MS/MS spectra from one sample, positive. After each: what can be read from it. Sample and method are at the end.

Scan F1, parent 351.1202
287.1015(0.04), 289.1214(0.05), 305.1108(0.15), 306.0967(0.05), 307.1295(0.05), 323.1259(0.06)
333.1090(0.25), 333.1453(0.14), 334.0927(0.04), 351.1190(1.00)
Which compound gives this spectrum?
Neutral losses: NH3 to 334.0927, H2O to 333.1090, CO to 323.1259, CO2 to 307.1295. Retention 74 s.

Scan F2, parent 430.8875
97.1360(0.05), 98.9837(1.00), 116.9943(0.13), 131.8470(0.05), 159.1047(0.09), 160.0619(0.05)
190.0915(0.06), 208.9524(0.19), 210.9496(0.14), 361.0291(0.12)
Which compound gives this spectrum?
Reads as inorganic or metal-containing ion. (p = 0.80). Retention 20 s.

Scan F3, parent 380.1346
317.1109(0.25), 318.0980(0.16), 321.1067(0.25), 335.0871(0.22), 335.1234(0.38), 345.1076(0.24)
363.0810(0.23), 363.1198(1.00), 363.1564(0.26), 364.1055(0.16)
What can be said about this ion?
Reads as metal adduct ion. (p = 0.60). Retention 54 s.

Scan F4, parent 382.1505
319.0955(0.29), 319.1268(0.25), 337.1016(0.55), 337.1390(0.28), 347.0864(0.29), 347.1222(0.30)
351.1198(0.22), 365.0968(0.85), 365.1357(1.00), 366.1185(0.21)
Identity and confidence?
Reads as metal adduct ion. (p = 0.73). Retention 57 s.

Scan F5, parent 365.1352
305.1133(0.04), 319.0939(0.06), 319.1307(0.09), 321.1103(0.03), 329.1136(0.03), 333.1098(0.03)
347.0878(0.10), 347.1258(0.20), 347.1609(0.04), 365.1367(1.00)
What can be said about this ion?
Neutral losses: 2 H2O to 329.1136, C2H6O to 319.0939, C2H4O2 to 305.1133. Retention 59 s.

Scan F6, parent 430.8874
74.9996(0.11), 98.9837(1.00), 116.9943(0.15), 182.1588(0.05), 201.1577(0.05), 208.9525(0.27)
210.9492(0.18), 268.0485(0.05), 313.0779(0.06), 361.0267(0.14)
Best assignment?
Reads as inorganic or metal-containing ion. (p = 0.80). Retention 11 s.

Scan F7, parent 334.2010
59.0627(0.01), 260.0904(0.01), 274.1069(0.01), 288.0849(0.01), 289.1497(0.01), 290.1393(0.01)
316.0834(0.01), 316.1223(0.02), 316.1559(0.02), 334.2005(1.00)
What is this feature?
Best ion formula, uncertain: C19H28NO4+. This scan alone may not settle the call. Retention 45 s.

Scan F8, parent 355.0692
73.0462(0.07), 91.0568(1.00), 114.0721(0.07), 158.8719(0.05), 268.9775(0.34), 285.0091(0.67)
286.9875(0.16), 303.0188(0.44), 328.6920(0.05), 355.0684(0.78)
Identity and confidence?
Reads as siloxane background ion. This scan alone may not settle the call. (p = 0.93). Retention 18 s.

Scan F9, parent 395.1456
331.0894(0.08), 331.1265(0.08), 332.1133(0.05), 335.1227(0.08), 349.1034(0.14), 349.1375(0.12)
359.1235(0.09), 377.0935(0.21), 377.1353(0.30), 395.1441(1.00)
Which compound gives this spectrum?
Reads as metal adduct ion. (p = 0.67). Retention 63 s.

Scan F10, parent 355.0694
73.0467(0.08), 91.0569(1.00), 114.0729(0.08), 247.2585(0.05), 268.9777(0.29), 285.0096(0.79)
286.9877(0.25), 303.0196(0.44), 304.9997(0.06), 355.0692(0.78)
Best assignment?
Reads as siloxane background ion. This scan alone may not settle the call. (p = 0.93). Retention 30 s.

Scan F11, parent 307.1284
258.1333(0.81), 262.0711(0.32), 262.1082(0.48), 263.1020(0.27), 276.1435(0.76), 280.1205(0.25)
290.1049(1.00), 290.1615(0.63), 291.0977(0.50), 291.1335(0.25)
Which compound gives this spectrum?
Ion formula C15H19N2O5+; adduct and structure open. This scan alone may not settle the call. Retention 58 s.

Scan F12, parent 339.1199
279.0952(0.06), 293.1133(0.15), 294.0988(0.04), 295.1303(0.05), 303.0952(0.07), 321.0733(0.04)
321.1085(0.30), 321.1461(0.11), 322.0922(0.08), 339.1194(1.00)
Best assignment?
Neutral losses: NH3 to 322.0922, H2O to 321.1085, CO2 to 295.1303, CH2O2 to 293.1133. Retention 69 s.

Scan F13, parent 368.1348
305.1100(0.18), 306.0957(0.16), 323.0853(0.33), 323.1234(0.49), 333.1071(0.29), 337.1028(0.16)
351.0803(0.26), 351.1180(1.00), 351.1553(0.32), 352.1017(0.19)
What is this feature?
Reads as metal adduct ion. (p = 0.54). Retention 55 s.

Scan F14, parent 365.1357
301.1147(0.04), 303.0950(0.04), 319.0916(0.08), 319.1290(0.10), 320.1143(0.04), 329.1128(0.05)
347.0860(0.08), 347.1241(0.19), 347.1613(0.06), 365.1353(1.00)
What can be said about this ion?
Best ion formula, uncertain: C20H22NaO5+. This ion alone may not settle the call. Retention 74 s.

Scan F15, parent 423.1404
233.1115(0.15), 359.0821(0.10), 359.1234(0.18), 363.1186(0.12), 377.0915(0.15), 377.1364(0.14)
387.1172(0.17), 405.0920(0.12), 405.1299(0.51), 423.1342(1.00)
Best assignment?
Neutral losses: H2O to 405.1299, C2H4O2 to 363.1186, CH2O2 + H2O to 359.1234. Retention 61 s.

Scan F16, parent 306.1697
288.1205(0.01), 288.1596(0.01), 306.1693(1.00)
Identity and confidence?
Best ion formula, uncertain: C17H24NO4+. This scan alone may not settle the call. Retention 39 s.

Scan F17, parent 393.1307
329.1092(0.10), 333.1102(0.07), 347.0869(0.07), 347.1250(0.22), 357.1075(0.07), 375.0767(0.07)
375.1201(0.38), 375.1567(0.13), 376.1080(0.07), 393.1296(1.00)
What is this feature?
Best ion formula, uncertain: C23H21O6+. The call may need more than this one scan. Retention 75 s.

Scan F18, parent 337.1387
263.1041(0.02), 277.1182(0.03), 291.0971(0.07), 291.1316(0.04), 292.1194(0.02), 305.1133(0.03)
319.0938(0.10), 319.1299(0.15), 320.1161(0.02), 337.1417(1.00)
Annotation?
Neutral losses: CH2O2 to 291.1316, C2H6O to 291.0971, C2H4O2 to 277.1182. Retention 60 s.

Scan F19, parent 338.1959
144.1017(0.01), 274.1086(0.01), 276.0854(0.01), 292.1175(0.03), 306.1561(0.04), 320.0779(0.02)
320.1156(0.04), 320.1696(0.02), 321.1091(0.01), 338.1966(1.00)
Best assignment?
Best ion formula, uncertain: C18H28NO5+. This ion alone may not settle the call. Retention 44 s.

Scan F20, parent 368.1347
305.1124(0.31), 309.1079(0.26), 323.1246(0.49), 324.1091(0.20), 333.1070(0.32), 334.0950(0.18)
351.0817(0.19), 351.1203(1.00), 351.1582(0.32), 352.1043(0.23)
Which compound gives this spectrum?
Reads as metal adduct ion. (p = 0.70). Retention 65 s.

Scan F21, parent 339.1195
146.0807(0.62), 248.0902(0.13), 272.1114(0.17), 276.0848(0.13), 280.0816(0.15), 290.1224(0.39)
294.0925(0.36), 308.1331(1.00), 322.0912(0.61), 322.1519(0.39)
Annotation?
Best ion formula, uncertain: C15H19N2O7+. This scan alone may not settle the call. Retention 53 s.

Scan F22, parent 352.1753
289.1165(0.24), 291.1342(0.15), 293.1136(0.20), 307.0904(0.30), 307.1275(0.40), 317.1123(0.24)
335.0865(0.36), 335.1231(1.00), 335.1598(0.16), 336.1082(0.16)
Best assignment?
Reads as metal adduct ion. This scan alone may not settle the call. (p = 0.81). Retention 71 s.

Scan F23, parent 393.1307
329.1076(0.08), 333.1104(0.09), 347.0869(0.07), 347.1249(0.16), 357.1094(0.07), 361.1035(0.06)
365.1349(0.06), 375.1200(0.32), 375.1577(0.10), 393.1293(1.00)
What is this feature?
Neutral losses: H2O to 375.1200, CO to 365.1349, 2 H2O to 357.1094, CH2O2 to 347.1249. Retention 66 s.

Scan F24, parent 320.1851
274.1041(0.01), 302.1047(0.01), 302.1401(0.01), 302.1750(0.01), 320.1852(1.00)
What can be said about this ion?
Best ion formula, uncertain: C18H26NO4+. Retention 42 s.

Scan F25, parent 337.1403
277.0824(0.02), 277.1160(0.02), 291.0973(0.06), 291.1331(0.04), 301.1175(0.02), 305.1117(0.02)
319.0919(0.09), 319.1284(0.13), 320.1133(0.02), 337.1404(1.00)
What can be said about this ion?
Neutral losses: NH3 to 320.1133, H2O to 319.1284, 2 H2O to 301.1175, C2H6O to 291.0973. Retention 56 s.

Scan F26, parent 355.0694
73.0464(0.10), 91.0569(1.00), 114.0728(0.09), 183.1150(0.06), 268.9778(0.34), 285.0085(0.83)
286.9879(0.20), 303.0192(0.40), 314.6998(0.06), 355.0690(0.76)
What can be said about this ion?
Reads as siloxane background ion. This scan alone may not settle the call. (p = 0.93). Retention 19 s.

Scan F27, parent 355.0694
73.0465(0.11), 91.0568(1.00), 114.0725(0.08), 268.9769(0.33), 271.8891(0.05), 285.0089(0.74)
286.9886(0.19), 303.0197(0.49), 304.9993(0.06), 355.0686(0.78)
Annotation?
Reads as siloxane background ion. This scan alone may not settle the call. (p = 0.93). Retention 31 s.

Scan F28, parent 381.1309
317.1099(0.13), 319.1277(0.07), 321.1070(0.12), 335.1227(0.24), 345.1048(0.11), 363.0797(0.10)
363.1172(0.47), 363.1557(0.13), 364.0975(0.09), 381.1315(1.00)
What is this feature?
Reads as metal adduct ion. (p = 0.64). Retention 70 s.

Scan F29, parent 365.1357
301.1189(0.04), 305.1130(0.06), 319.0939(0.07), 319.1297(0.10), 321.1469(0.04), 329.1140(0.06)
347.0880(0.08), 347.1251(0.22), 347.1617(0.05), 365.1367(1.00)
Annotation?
Neutral losses: H2O to 347.1251, 2 H2O to 329.1140, CH2O2 to 319.1297, C2H6O to 319.0939. Retention 77 s.

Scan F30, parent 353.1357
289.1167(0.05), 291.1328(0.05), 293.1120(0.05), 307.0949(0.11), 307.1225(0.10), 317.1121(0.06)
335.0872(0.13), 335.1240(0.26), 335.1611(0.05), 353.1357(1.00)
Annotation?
Neutral losses: H2O to 335.1240. Retention 68 s.

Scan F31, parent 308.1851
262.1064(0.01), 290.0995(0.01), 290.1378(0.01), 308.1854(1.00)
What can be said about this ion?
Best ion formula, uncertain: C17H26NO4+. Retention 42 s.

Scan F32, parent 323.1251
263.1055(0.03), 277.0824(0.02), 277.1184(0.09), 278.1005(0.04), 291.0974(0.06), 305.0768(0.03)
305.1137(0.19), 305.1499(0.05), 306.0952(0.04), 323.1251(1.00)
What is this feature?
Neutral losses: H2O to 305.1137, CH4O to 291.0974, CH2O2 to 277.1184, C2H6O to 277.0824. Ranked ion formulas (unconfirmed): C18H20NaO4+, score 0.10. Retention 67 s.

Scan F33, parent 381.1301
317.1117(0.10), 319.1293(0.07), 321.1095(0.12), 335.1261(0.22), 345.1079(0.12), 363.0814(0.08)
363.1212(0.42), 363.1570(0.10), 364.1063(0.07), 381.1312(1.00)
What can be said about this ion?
Reads as metal adduct ion. (p = 0.64). Retention 65 s.

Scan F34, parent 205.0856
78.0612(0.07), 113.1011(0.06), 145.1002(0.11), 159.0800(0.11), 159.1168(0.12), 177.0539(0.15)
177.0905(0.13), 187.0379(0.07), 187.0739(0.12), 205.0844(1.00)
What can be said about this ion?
Ion formula C12H13O3+; adduct and structure open. Retention 11 s.

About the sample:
Source given for the study: environmental samples
Instrument: Q Exactive
Setting: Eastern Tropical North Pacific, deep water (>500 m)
Material: deep seawater dissolved organic matter
Project: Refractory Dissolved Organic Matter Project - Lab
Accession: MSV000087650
